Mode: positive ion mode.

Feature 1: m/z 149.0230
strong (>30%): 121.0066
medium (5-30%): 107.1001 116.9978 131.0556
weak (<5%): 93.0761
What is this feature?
Tentative composition C8H5O3+. A better scan would help confirm this. Much of the strong signal is not assigned to this ion. tR 0.9 min.

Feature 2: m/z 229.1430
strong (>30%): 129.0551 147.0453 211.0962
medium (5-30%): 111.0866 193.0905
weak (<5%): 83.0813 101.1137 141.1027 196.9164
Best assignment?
Tentative composition C12H21O4+. A better scan would help confirm this. Much of the strong signal is not assigned to this ion. tR 0.9 min.

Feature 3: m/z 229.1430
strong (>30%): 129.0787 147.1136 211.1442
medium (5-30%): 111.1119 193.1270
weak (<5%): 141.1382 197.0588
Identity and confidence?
Tentative composition C12H21O4+. A better scan would help confirm this. Much of the strong signal is not assigned to this ion. tR 0.9 min.

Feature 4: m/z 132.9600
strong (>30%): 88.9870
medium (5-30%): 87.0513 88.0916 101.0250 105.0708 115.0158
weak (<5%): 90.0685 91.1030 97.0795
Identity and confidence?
Likely inorganic or metal-containing ion. A better scan would help confirm this. tR 0.9 min.

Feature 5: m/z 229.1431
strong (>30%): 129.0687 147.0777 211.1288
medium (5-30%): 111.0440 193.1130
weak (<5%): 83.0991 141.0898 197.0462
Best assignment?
Likely formula C12H20O4 ([M+H]+, ion C12H21O4+). tR 0.9 min.

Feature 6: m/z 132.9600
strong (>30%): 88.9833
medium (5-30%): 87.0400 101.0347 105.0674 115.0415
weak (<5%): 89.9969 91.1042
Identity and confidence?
Likely inorganic or metal-containing ion. tR 0.9 min.

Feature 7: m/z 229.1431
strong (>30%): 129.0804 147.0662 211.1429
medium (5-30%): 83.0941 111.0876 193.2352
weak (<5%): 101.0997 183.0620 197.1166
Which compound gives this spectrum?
The ion is C12H21O4+. A better scan would help confirm this. Much of the strong signal is not assigned to this ion. tR 0.9 min.

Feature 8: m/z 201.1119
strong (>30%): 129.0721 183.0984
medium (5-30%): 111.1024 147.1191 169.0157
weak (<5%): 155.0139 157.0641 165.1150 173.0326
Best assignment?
Tentative composition C10H17O4+. A better scan would help confirm this. tR 0.9 min.

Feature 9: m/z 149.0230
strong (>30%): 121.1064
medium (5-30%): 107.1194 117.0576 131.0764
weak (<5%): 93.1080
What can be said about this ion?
Tentative composition C8H5O3+. A better scan would help confirm this. Much of the strong signal is not assigned to this ion. tR 0.9 min.

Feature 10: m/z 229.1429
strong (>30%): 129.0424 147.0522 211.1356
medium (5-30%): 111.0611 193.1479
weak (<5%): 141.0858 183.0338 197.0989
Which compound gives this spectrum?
The ion is C12H21O4+. A better scan would help confirm this. tR 1.0 min.

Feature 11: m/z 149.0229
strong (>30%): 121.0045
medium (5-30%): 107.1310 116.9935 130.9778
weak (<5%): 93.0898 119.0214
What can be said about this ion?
Tentative composition C8H5O3+. A better scan would help confirm this. Much of the strong signal is not assigned to this ion. tR 1.0 min.

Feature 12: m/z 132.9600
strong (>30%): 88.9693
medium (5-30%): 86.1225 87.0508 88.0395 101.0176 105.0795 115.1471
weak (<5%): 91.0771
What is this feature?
Likely inorganic or metal-containing ion. A better scan would help confirm this. tR 1.0 min.

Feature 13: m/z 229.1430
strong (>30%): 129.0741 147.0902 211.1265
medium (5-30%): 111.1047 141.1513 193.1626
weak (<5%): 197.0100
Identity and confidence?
Tentative composition C12H21O4+. A better scan would help confirm this. Much of the strong signal is not assigned to this ion. tR 1.0 min.

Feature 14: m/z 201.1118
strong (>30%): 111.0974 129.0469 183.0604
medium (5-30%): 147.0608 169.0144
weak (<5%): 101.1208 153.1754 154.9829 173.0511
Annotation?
Tentative composition C10H17O4+. A better scan would help confirm this. Much of the strong signal is not assigned to this ion. tR 1.0 min.

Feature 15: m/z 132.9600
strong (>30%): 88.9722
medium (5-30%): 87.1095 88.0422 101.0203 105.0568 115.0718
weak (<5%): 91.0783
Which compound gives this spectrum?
Likely inorganic or metal-containing ion. A better scan would help confirm this. tR 1.0 min.

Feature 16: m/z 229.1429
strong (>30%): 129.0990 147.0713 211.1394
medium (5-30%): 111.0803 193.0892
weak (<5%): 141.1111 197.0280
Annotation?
Tentative composition C12H21O4+. A better scan would help confirm this. Much of the strong signal is not assigned to this ion. tR 1.0 min.

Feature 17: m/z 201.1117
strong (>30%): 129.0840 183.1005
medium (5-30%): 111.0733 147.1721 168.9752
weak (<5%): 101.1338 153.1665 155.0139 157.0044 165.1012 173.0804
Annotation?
Tentative composition C10H17O4+. A better scan would help confirm this. Much of the strong signal is not assigned to this ion. tR 1.0 min.

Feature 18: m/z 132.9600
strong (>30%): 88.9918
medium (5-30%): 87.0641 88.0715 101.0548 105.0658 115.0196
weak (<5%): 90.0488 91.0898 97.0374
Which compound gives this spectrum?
Likely inorganic or metal-containing ion. A better scan would help confirm this. tR 1.0 min.

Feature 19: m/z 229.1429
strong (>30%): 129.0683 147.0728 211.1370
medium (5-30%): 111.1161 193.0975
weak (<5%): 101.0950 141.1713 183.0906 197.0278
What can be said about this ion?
Tentative composition C12H21O4+. A better scan would help confirm this. Much of the strong signal is not assigned to this ion. tR 1.0 min.

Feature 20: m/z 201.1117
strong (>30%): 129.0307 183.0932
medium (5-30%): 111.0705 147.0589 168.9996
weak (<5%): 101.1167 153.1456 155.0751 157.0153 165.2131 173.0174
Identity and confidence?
Tentative composition C10H17O4+. A better scan would help confirm this. Much of the strong signal is not assigned to this ion. tR 1.0 min.

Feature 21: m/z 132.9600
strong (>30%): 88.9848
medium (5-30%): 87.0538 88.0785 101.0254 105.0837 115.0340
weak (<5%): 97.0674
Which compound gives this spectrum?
Likely inorganic or metal-containing ion. A better scan would help confirm this. tR 1.0 min.

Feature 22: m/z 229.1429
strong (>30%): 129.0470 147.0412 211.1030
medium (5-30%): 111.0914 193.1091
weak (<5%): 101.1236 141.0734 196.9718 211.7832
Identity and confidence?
Tentative composition C12H21O4+. A better scan would help confirm this. Much of the strong signal is not assigned to this ion. tR 1.0 min.

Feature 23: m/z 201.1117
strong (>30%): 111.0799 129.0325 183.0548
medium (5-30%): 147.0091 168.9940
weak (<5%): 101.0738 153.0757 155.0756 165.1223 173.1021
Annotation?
Tentative composition C10H17O4+. A better scan would help confirm this. Much of the strong signal is not assigned to this ion. tR 1.0 min.

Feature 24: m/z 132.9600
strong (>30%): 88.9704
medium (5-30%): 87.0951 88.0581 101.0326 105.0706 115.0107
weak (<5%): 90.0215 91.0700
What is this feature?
Likely inorganic or metal-containing ion. A better scan would help confirm this. tR 1.1 min.

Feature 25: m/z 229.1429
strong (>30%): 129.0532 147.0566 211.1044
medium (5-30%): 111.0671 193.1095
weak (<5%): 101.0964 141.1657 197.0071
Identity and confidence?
The ion is C12H21O4+. A better scan would help confirm this. Much of the strong signal is not assigned to this ion. tR 1.1 min.

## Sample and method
Organism: Homo sapiens
Instrument: LTQ Orbitrap Velos (Thermo Scientific)
Study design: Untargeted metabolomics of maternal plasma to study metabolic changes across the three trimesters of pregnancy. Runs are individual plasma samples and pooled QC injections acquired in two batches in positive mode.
This injection: material: maternal plasma
Data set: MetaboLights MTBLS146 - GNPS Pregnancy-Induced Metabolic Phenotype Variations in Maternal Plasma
Tags: Homo sapiens
